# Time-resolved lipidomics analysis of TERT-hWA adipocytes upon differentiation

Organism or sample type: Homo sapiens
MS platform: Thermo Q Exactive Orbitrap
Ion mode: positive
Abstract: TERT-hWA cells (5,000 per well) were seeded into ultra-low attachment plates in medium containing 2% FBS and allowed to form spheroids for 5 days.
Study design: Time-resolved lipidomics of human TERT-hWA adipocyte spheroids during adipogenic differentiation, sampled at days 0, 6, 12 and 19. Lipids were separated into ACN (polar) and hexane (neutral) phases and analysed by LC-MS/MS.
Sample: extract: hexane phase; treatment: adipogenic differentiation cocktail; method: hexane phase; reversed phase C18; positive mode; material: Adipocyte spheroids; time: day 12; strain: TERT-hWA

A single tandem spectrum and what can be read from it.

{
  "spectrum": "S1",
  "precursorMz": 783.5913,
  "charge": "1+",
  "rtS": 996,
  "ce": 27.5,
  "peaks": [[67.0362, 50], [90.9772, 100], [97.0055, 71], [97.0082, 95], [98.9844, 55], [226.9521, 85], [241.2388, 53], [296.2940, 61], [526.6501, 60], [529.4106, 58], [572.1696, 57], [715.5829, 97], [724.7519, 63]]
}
The ion is C47H84KO6+. Another ion of the same compound would help confirm this. Some main peaks are unassigned, so the spectrum may be mixed.
